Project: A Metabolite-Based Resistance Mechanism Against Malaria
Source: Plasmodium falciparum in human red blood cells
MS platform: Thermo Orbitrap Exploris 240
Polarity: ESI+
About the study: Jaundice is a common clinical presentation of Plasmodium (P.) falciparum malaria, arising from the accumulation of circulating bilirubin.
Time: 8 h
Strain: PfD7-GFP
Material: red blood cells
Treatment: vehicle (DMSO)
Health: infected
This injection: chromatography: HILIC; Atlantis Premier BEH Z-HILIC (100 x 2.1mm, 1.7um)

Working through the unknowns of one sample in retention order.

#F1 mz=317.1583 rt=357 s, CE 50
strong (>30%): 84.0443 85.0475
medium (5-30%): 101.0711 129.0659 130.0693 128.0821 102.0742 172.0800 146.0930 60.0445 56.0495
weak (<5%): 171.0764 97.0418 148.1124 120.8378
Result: Low-mass fragments fit 129.0659 C5H9N2O2+, 128.0821 C5H10N3O+, 101.0711 C4H9N2O+, 84.0443 C4H6NO+, 60.0445 C2H6NO+, 56.0495 C3H6N+. No formula scored well. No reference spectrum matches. The spectrum may be mixed.

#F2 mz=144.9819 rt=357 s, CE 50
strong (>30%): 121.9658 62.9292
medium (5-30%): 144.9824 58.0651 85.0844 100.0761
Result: Likely inorganic or metal-containing ion. This scan alone may not settle the call. The spectrum may be mixed.

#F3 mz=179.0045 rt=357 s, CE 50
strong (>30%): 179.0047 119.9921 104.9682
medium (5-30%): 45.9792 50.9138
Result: Likely inorganic or metal-containing ion.

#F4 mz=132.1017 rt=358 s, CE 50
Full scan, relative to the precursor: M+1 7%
strong (>30%): 86.0964 [C5H12N+]
medium (5-30%): 44.0495 [C2H6N+] 69.0698 [C5H9+] 132.1017 [precursor]
weak (<5%): 58.0651 41.0385
Result: [M+H]+ of C6H13NO2; probably Leucine, CC(C)CC(N)C(=O)O or a near isomer.
Candidates for C6H13NO2 [M+H]+, with the chance of each: Leucine, CC(C)CC(N)C(=O)O: 0.82 | other: 0.18

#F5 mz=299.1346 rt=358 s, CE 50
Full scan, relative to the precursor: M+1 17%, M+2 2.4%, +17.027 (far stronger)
strong (>30%): 84.0443 [C4H6NO+]
medium (5-30%): 101.0708 [C4H9N2O+] 129.0663 [C5H9N2O2+] 171.0765 [C7H11N2O3+] 143.0818 [C6H11N2O2+]
weak (<5%): 60.0443 [C2H6NO+] 56.0496 [C3H6N+] 240.0984 83.0603 96.8665
Result: Likely formula C12H18N4O5 ([M+H]+, ion C12H19N4O5+). Class: Carboxylic acids and derivatives.
Candidates for C12H18N4O5 [M+H]+, with the chance of each: CC(=O)NC(CCC(N)=O)C(=O)NC1CCC(=O)NC1=O (in silico): 0.16 | CC(=O)NC(CCC(N)=O)C(=O)NC(=O)C1CCC(=O)N1 (in silico): 0.03 | other: 0.81

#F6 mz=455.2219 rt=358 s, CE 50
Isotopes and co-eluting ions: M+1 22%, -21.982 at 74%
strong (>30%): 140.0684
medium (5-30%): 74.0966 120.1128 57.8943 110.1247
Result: Low-mass fragments fit 120.1128 C4H14N3O+, 74.0966 C4H12N+. No formula scored well. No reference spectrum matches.

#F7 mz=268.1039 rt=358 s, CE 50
strong (>30%): 136.0617 [C5H6N5+]
medium (5-30%): 107.9804 260.7511 91.9245
Result: Tentative composition C10H14N5O4+.
Candidates for C10H13N5O4 [M+H]+, with the chance of each: 2-(hydroxymethyl)-5-(2-imino-1H-purin-9-yl)oxolane-3,4-diol, N=c1nc2c(c[nH]1)ncn2C1OC(CO)C(O)C1O: 0.14 | other: 0.86

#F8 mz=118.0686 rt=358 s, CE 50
strong (>30%): 59.0729 58.0650 [C3H8N+]
Result: Tentative composition C5H12NS+. The spectrum may be mixed.

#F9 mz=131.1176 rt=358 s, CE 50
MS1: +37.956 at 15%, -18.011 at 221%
strong (>30%): 131.1178 [precursor]
medium (5-30%): 88.0759 [C4H10NO+] 86.0962 [C5H12N+]
Result: Likely formula C6H14N2O ([M+H]+, ion C6H15N2O+). This scan alone may not settle the call.
Candidates for C6H14N2O [M+H]+, with the chance of each: isoleucinamide, CCC(C)C(N)C(N)=O: 0.14 | CC(C)CC(N)C(N)=O: 0.04 | 2-(ethylamino)butanamide, CCNC(CC)C(N)=O: 0.03 | other: 0.79

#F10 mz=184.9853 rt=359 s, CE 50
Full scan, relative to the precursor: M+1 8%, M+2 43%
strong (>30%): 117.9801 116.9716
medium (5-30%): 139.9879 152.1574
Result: Likely inorganic or metal-containing ion.

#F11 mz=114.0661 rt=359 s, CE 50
strong (>30%): 44.0494 [C2H6N+] 114.0659 [precursor]
medium (5-30%): 86.0712 [C3H8N3+] 108.0151
Result: Likely formula C4H7N3O ([M+H]+, ion C4H8N3O+).
Candidates for C4H7N3O [M+H]+, with the chance of each: Creatinine, CN1CC(=O)NC1=N: 0.36 | other: 0.64

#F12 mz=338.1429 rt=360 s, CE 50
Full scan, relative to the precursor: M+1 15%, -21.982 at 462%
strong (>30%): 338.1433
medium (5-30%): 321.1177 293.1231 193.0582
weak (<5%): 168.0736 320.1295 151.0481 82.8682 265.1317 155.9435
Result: Composition C12H21N5NaO5+; not identified further.

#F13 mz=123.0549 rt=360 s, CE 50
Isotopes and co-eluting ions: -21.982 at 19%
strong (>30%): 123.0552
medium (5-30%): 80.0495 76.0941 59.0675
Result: Likely formula C6H6N2O ([M+H]+, ion C6H7N2O+).

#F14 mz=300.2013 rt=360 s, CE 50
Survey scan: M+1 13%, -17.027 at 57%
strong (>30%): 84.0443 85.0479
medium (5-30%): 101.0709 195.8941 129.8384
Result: Tentative composition C12H30NO7+. This ion alone may not settle the call.

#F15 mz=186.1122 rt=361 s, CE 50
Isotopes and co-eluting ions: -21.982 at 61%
strong (>30%): 186.1123 [precursor]
medium (5-30%): 126.0919 [C7H12NO+] 100.9670 168.1014 [C9H14NO2+] 67.0107 95.0491 [C6H7O+] 44.9225
Result: Likely formula C9H15NO3 ([M+H]+, ion C9H16NO3+).
Candidates for C9H15NO3 [M+H]+, with the chance of each: Ecgonine, CN1C2CCC1C(C(=O)O)C(O)C2: 0.20 | Bao gong teng A, CC(=O)OC1CC2NC1CCC2O: 0.03 | other: 0.77

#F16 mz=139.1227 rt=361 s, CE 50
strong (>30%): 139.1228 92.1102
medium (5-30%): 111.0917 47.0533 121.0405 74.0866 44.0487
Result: Composition C8H15N2+; not identified further. This scan alone may not settle the call. Some main peaks are unassigned, so the spectrum may be mixed. The spectrum may be mixed.

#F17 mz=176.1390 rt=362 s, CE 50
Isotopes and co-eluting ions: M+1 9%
strong (>30%): 118.0862 [C5H12NO2+]
medium (5-30%): 85.0283 [C4H5O2+] 58.0650 [C3H8N+] 60.0810 [C3H10N+] 117.0544
weak (<5%): 48.0421
Result: Tentative composition C7H18N3O2+.

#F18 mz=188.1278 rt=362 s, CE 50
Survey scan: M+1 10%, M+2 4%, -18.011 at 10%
strong (>30%): 188.1278 [precursor] 58.0650 [C3H8N+] 146.0600 118.0651 [C8H8N+]
medium (5-30%): 114.0916 [C6H12NO+] 144.0807 143.0734 181.9213 113.9445
weak (<5%): 181.8997
Result: Tentative composition C9H18NO3+.

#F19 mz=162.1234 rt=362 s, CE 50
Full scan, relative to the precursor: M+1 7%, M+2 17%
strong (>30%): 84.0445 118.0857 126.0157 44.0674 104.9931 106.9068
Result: Tentative composition C6H16N3O2+. Some main peaks are unassigned, so the spectrum may be mixed.

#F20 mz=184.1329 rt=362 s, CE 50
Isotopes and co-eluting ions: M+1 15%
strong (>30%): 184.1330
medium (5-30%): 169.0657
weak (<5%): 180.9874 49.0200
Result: Tentative composition C10H18NO2+.

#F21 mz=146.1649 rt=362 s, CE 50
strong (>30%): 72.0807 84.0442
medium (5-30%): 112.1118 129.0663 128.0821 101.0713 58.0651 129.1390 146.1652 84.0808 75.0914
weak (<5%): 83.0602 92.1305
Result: [M+H]+ of C7H19N3, probably spermidine, NCCCCNCCCN. Some main peaks are unassigned, so the spectrum may be mixed. The spectrum may be mixed.

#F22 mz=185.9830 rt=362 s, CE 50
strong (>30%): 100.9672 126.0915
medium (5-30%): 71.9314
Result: Likely inorganic or metal-containing ion. This scan alone may not settle the call. The spectrum may be mixed.

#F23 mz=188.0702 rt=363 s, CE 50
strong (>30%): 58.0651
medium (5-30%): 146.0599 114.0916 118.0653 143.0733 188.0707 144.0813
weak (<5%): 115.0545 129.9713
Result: Composition C11H10NO2+; not identified further. The spectrum may be mixed.

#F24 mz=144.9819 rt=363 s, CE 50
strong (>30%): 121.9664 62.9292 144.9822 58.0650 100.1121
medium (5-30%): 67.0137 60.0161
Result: Likely inorganic or metal-containing ion. This scan alone may not settle the call. The spectrum may be mixed.

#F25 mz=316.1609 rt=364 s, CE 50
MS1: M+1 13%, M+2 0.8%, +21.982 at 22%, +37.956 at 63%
strong (>30%): 84.0443 [C4H6NO+]
medium (5-30%): 129.0658 [C5H9N2O2+] 101.0708 [C4H9N2O+] 128.0818 [C5H10N3O+] 146.0923 [C5H12N3O2+] 171.0764 [C7H11N2O3+] 143.0813 [C6H11N2O2+] 83.0603 [C4H7N2+]
weak (<5%): 60.0443 [C2H6NO+] 240.0975 56.0494 130.0502 126.0546
Result: [M+H]+ of C12H21N5O5; probably N2-Acetyl-glutaminyl-glutamamide, CC(=O)NC(CCC(N)=O)C(=O)NC(CCC(N)=O)C(N)=O or a near isomer. Class: Carboxylic acids and derivatives.
Candidates for C12H21N5O5 [M+H]+, with the chance of each: N2-Acetyl-glutaminyl-glutamamide, CC(=O)NC(CCC(N)=O)C(=O)NC(CCC(N)=O)C(N)=O: 0.78 | other: 0.22
